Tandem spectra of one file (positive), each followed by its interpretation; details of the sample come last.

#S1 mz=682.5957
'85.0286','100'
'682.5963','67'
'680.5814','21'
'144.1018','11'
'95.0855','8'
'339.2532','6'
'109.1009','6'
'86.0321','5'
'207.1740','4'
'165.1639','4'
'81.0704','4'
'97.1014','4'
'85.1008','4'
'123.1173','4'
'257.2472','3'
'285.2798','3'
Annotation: Ranked ion formulas (unconfirmed): C41H80NO6+, score 0.88. Under C41H80NO6+: fragments: 339.2532 C20H35O4+, 207.1740 C14H23O+, 165.1639 C12H21+, 109.1009 C8H13+, 95.0855 C7H11+, 85.0286 C4H5O2+, 81.0704 C6H9+. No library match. RT = 1357 s

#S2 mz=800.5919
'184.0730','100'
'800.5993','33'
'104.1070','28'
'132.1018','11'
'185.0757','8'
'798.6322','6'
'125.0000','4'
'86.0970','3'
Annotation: By mass alone: 132.1018 C6H14NO2+, 104.1070 C5H14NO+. Commonly read as 104.1070 (choline), though other structures fit. Formula: undetermined. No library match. RT = 1384 s

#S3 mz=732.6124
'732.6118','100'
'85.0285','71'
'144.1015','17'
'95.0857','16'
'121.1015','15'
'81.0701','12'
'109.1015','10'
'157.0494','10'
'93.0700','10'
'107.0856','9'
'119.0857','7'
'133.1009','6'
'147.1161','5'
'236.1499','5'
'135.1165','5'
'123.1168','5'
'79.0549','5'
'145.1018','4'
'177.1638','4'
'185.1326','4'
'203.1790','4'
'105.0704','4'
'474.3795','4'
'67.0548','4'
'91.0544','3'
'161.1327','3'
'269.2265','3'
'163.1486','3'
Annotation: Ranked ion formulas (unconfirmed): C45H82NO6+, score 0.88. Under C45H82NO6+: assigned ions: 474.3795 C26H52NO6+, 269.2265 C20H29+, 236.1499 C10H22NO5+, 203.1790 C15H23+, 185.1326 C14H17+, 177.1638 C13H21+, 163.1486 C12H19+, 161.1327 C12H17+, 157.0494 C7H9O4+, 147.1161 C11H15+, 145.1018 C11H13+, 135.1165 C10H15+, 133.1009 C10H13+, 123.1168 C9H15+, 121.1015 C9H13+, 119.0857 C9H11+, 109.1015 C8H13+, 107.0856 C8H11+, 105.0704 C8H9+, 95.0857 C7H11+, 93.0700 C7H9+, 91.0544 C7H7+, 85.0285 C4H5O2+, 81.0701 C6H9+, 79.0549 C6H7+, 67.0548 C5H7+. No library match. RT = 1383 s

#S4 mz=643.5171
'518.4922','100' [C34H64NO2+]
'262.2529','76' [C18H32N+]
'280.2632','38' [C18H34NO+]
'519.4949','33'
'500.4821','28' [C34H62NO+]
'520.5065','25'
'643.5164','22' [C36H72N2O5P+ (precursor)]
'264.2683','21' [C18H34N+]
'625.5051','20' [C36H70N2O4P+]
'263.2566','13'
'95.0860','13' [C7H11+]
'83.0857','12' [C6H11+]
'81.0701','11' [C6H9+]
'501.4850','10'
'184.0731','10'
'94.0656','9' [C6H8N+]
'97.1014','9' [C7H13+]
'502.4980','9' [C34H64NO+]
'126.0315','8' [C2H9NO3P+]
'79.0544','7' [C6H7+]
'626.5098','7'
'334.3087','7'
'109.1013','7' [C8H13+]
'256.2645','6' [C16H34NO+]
'133.1010','6' [C10H13+]
'119.0852','6' [C9H11+]
'93.0704','6' [C7H9+]
'91.0546','6' [C7H7+]
Annotation: Ion formula probably C36H72N2O5P+. Confidence 0.89. RT = 1435 s

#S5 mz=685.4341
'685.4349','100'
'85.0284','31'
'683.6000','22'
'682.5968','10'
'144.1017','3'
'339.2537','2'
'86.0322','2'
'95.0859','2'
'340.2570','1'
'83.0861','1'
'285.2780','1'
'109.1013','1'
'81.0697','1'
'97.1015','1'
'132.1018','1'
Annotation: Composition C42H63NaO4P+; not identified further. This ion alone may not settle the call. RT = 1362 s

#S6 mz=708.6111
'708.6113','100' [C43H82NO6+ (precursor)]
'85.0284','88' [C4H5O2+]
'706.5956','27'
'495.2658','25'
'663.4536','25'
'551.3268','14'
'664.4549','13'
'144.1017','12'
'95.0857','9' [C7H11+]
'236.1483','9' [C10H22NO5+]
'439.2016','8'
'496.2684','8'
'339.2533','5' [C20H35O4+]
'607.3901','5'
'552.3298','5'
'135.1157','5'
'81.0695','5' [C6H9+]
'109.1012','5' [C8H13+]
'149.1321','4' [C11H17+]
'83.0860','4' [C6H11+]
'97.1011','4' [C7H13+]
'86.0327','4'
'265.2528','4' [C18H33O+]
'107.0856','3'
'121.1020','3'
Annotation: Ion formula probably C43H82NO6+. RT = 1367 s

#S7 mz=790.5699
'184.0729','100'
'790.5707','11' [C44H82NNaO7P+ (precursor)]
'146.9809','6' [C2H5NaO4P+]
'86.0966','5' [C5H12N+]
'787.6293','5'
'185.0761','4'
'788.6281','4'
Annotation: Ion formula probably C44H82NNaO7P+. Confidence 0.74. RT = 1421 s

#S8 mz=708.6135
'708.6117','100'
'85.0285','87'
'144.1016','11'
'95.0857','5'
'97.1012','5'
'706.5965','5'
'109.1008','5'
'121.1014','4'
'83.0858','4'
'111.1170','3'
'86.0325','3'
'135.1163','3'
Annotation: Ranked ion formulas (unconfirmed): C43H82NO6+, score 0.90. Under C43H82NO6+: fragments: 121.1014 C9H13+, 109.1008 C8H13+, 97.1012 C7H13+, 95.0857 C7H11+, 85.0285 C4H5O2+, 83.0858 C6H11+. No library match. RT = 1396 s

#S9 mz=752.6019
'104.1073','100' [C5H14NO+]
'132.1020','46' [C6H14NO2+]
'752.6038','44' [C44H82NO8+ (precursor)]
'178.1070','10' [C7H16NO4+]
'105.1103','8'
'86.0967','7' [C5H12N+]
'95.0855','5' [C7H11+]
'81.0701','4' [C6H9+]
'294.3162','4' [C20H40N+]
'184.0731','4'
'133.1037','4'
'361.2725','4' [C23H37O3+]
'392.2917','4'
'359.2573','4'
'496.3649','4'
'73.0285','3'
'79.0545','3'
'119.0854','3'
'93.0701','3'
'472.3646','3'
Annotation: Ion formula probably C44H82NO8+. RT = 1378 s

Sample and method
Source: Orbicella faveolata
MS platform: impact II
Preparation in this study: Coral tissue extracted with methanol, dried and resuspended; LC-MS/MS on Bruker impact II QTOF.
Sample metadata: time: Winter; setting: Sand; material: coral tissue extract; treatment: amoxicillin; health: SCTLD present
Title: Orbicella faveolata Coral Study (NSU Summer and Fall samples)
